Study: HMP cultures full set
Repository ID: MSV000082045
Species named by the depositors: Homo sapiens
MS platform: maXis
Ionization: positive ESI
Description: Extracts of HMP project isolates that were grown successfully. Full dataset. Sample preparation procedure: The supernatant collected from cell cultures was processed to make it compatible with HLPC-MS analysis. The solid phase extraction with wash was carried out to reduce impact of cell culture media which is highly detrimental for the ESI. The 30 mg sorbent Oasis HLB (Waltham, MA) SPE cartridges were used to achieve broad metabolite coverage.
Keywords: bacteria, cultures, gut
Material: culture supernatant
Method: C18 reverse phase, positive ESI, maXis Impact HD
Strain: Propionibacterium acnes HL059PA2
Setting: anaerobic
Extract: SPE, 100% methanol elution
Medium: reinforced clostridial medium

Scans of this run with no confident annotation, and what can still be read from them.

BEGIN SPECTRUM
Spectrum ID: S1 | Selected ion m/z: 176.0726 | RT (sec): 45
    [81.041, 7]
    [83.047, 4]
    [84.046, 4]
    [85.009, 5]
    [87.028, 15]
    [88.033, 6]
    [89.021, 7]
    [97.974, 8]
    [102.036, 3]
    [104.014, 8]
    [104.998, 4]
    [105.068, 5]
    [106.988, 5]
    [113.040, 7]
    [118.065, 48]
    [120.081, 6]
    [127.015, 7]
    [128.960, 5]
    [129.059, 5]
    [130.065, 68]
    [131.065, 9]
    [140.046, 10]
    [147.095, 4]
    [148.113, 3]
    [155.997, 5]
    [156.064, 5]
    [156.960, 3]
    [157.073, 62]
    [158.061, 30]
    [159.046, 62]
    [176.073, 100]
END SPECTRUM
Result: Tentative composition C7H14NO2S+. This scan alone may not settle the call.

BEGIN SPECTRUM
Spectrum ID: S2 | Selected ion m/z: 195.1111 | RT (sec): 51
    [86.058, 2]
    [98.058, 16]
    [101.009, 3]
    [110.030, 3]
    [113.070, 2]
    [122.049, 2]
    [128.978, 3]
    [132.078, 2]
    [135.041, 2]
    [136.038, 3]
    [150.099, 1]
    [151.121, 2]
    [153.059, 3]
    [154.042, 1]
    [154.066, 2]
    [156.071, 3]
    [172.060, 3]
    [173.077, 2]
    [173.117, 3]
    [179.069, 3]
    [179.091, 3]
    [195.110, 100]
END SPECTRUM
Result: Possibly a dimer of the ion at 98.058. Losses from the precursor: CO2 to 151.121, C3H9N to 136.038.

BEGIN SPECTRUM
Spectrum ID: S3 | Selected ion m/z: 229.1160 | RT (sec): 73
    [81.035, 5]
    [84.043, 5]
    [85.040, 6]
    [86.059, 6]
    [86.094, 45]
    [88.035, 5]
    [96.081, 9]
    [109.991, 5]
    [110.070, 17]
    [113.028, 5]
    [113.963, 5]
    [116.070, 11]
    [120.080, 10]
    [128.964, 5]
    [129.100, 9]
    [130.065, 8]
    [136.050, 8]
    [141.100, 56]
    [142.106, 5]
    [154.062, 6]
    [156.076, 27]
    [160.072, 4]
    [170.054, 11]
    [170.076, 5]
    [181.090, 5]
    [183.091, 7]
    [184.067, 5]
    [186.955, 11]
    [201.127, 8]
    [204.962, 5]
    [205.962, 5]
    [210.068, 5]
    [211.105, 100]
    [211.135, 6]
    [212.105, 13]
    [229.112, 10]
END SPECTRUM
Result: Tentative composition C5H17N4O6+. May be an in-source fragment.

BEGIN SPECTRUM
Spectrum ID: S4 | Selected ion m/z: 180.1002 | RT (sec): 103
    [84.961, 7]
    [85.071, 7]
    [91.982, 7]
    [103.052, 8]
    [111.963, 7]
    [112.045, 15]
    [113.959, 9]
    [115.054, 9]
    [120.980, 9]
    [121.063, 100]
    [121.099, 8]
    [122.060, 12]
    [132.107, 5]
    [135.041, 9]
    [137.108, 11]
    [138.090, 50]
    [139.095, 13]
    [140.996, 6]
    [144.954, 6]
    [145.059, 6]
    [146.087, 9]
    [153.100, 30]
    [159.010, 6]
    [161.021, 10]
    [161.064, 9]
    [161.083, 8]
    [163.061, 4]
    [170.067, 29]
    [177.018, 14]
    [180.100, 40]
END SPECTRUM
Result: Losses from the precursor: C2H2O to 138.090.

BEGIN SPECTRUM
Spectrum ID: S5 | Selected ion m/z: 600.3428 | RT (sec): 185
    [86.096, 16] <C5H12N+>
    [104.049, 3]
    [120.077, 2]
    [169.132, 19]
    [197.127, 29] <C10H17N2O2+>
    [198.128, 3]
    [229.155, 3]
    [231.169, 3]
    [255.114, 2]
    [273.121, 4]
    [310.215, 5]
    [328.222, 100] <C16H30N3O4+>
    [329.224, 19]
    [370.179, 25] <C17H28N3O4S+>
    [371.182, 6]
    [441.252, 3]
    [451.250, 2]
    [469.249, 8]
    [582.328, 6] <C28H48N5O6S+ (H2O lost)>
    [583.325, 3]
END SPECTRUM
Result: Tentative composition C28H50N5O7S+.

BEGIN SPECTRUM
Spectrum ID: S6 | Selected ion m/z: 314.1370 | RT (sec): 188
    [116.072, 8]
    [117.074, 6]
    [120.042, 5]
    [120.079, 100]
    [121.090, 20]
    [123.114, 8]
    [132.009, 7]
    [147.111, 7]
    [149.060, 6] <C9H9O2+>
    [162.064, 9]
    [165.116, 7]
    [166.087, 42] <C9H12NO2+>
    [167.087, 11]
    [167.140, 14]
    [173.120, 7]
    [178.053, 7]
    [184.085, 7]
    [188.042, 12]
    [200.163, 7]
    [205.057, 7]
    [220.060, 8] <C11H10NO4+ (C7H10 lost)>
    [220.084, 6]
    [221.151, 10]
    [240.141, 6]
    [243.056, 9]
    [244.132, 7] <C15H18NO2+ (C3H2O2 lost)>
    [253.120, 9]
    [268.130, 21]
    [269.127, 6]
    [273.132, 18]
    [277.224, 15]
    [279.160, 8]
    [286.130, 9]
    [294.160, 7]
    [298.108, 6] <C17H16NO4+ (CH4 lost)>
    [302.120, 14]
END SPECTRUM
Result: C18H20NO4+; most likely C18H19NO4 as [M+H]+. No structure assigned.
Ranked candidates for C18H19NO4 [M+H]+: O=C(CCc1ccc(O)cc1)NC(Cc1ccccc1)C(=O)O, p=0.15; 2-(3-phenoxypropanoylamino)-3-phenylpropanoic acid, O=C(CCOc1ccccc1)NC(Cc1ccccc1)C(=O)O, p=0.07; 2-[[2-(4-methoxyphenyl)acetyl]amino]-3-phenylpropanoic acid, COc1ccc(CC(=O)NC(Cc2ccccc2)C(=O)O)cc1, p=0.04; none of these, p=0.74

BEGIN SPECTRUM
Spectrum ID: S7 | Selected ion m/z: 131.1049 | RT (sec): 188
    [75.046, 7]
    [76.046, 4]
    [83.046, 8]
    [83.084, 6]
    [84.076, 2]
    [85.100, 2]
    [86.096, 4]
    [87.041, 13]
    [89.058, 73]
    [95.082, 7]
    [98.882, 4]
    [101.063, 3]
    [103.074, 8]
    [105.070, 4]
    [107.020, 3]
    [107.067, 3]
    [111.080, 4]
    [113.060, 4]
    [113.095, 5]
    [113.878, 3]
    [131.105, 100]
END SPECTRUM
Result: Losses from the precursor: C2H4 to 103.074, C3H6 to 89.058. Small ions: 89.058 C4H9O2+, 83.084 C6H11+. Possible markers: 89.058 (polyethylene glycol unit).

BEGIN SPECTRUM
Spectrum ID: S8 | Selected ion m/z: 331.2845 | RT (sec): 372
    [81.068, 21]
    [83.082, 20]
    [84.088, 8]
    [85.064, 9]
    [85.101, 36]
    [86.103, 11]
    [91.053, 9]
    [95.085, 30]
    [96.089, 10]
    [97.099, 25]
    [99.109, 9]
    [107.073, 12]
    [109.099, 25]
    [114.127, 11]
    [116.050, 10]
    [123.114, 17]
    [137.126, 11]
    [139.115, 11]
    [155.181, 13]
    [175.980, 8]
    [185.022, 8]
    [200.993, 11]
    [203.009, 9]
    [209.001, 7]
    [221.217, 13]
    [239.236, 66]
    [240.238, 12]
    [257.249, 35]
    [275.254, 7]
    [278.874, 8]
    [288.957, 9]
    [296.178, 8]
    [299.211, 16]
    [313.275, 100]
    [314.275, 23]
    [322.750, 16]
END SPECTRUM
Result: Composition C19H39O4+; not identified further. Much of the strong signal is not assigned to this ion.

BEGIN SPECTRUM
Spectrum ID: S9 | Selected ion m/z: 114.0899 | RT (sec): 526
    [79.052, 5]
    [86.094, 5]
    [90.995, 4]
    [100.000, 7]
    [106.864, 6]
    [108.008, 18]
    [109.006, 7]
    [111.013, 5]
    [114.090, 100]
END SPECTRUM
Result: Losses from the precursor: CO to 86.094, H2O + NH3 to 79.052.
